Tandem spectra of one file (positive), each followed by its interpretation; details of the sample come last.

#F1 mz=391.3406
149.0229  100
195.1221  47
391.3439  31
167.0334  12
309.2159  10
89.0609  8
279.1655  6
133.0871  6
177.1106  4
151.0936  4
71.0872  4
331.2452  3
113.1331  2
Best ion formula, uncertain: C22H47O5+. This scan alone may not settle the call. Eluted at 2.6 min.

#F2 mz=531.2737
531.2730  100 = C33H39O6+ (precursor)
119.0858  64 = C9H11+
397.2010  14 = C24H29O5+
133.0648  13 = C9H9O+
263.1279  11 = C15H19O4+
411.1805  10 = C24H27O6+
307.1161  7 = C16H19O6+
235.1486  4 = C18H19+
243.1011  3 = C15H15O3+
135.0800  1
261.1116  1
Best ion formula, uncertain: C33H39O6+. This ion alone may not settle the call. (p = 0.63). Eluted at 2.6 min.

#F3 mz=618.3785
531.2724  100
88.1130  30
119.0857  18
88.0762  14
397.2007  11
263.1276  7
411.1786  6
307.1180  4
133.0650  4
Low-mass fragments fit 119.0857 C9H11+, 88.1130 C5H14N+, 88.0762 C4H10NO+. Candidate ion formulas, none certain: C38H52NO6+ (score 0.33, explains 91%). Eluted at 2.6 min.

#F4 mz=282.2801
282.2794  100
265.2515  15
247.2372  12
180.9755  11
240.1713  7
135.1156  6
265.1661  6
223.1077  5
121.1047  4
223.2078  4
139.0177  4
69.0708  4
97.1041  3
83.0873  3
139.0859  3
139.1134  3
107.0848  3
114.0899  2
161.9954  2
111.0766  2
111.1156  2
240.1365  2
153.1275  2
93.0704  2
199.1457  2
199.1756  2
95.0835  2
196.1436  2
Ion formula C18H36NO+; adduct and structure open. This scan alone may not settle the call. Eluted at 2.6 min.

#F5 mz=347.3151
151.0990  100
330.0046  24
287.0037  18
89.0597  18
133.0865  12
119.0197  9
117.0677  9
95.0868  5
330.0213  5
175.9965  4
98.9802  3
Ion formula C20H43O4+; adduct and structure open. Eluted at 2.6 min.

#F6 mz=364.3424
151.0964  100 = C6H15O4+
347.3155  40 = C20H43O4+
364.3424  40 = C20H46NO4+ (precursor)
89.0607  22
133.0856  7
[M+NH4]+ of C20H42O4; probably 2-[2-(2-tetradecoxyethoxy)ethoxy]ethanol, CCCCCCCCCCCCCCOCCOCCOCCO or a near isomer. Class: Organooxygen compounds. (p = 0.72). Eluted at 2.6 min.
Possible structures for C20H42O4 [M+NH4]+ (probability): 2-[2-(2-tetradecoxyethoxy)ethoxy]ethanol, CCCCCCCCCCCCCCOCCOCCOCCO (0.72); something else (0.28)

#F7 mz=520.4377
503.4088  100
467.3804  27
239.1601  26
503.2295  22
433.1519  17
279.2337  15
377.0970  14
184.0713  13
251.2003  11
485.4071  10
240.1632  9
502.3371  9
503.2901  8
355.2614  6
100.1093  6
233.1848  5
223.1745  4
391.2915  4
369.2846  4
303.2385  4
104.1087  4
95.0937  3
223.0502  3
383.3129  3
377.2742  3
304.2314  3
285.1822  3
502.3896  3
Candidate ion formulas, none certain: C32H58NO4+ (score 0.13, explains 27%). Eluted at 2.7 min.

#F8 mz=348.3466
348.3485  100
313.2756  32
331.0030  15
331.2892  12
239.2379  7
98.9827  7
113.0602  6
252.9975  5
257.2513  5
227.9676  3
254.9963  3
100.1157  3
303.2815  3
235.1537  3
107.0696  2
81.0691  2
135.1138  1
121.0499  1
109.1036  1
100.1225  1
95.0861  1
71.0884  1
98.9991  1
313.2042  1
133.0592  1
Low-mass fragments fit 113.0602 C6H9O2+, 107.0696 C4H11O3+. Eluted at 2.7 min.

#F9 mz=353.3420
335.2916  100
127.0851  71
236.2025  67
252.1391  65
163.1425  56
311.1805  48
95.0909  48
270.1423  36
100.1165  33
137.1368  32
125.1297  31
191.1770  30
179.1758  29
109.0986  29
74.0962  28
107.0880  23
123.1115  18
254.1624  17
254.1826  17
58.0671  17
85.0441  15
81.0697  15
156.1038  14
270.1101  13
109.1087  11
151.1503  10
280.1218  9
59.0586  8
Low-mass fragments fit 81.0697 C6H9+, 74.0962 C4H12N+. Eluted at 2.7 min.

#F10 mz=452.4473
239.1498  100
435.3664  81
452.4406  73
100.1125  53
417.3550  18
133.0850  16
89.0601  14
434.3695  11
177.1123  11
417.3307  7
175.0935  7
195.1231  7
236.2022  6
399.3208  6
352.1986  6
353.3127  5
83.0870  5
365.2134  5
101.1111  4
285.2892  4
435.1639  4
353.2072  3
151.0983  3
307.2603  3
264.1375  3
Low-mass fragments fit 100.1125 C6H14N+, 89.0601 C4H9O2+. Eluted at 2.7 min.

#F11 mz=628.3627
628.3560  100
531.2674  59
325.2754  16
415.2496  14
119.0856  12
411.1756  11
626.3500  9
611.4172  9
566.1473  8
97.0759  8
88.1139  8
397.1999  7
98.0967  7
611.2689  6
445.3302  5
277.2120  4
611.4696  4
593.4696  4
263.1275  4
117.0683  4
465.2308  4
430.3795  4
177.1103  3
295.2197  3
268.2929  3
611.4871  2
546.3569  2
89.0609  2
Low-mass fragments fit 119.0856 C9H11+, 98.0967 C6H12N+, 97.0759 C5H9N2+. Eluted at 2.8 min.

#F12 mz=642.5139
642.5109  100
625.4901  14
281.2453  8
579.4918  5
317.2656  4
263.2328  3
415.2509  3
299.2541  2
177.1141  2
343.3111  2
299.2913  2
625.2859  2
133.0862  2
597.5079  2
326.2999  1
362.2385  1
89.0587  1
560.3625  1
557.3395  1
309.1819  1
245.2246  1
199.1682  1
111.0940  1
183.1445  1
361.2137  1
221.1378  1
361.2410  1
Best ion formula, uncertain: C33H72NO10+. The call may need more than this one scan. Eluted at 2.8 min.

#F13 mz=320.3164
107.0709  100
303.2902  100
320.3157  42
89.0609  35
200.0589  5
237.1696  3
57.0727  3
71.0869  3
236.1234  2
Precursor loses NH3 to 303.2902. Low-mass fragments fit 107.0709 C4H11O3+. Eluted at 2.8 min.

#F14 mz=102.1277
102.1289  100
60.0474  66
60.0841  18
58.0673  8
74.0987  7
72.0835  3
Best ion formula, uncertain: C6H16N+. Eluted at 2.8 min.

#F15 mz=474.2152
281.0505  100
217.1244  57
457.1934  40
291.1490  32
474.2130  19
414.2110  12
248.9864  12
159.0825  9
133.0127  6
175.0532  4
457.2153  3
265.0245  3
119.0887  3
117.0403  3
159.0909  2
Likely siloxane background ion. (p = 0.95). Eluted at 2.8 min.

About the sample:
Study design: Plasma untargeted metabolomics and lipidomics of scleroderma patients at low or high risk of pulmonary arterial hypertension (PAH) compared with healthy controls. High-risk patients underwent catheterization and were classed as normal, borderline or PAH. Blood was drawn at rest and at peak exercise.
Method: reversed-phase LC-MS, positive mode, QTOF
Run type: pooled QC
Dataset: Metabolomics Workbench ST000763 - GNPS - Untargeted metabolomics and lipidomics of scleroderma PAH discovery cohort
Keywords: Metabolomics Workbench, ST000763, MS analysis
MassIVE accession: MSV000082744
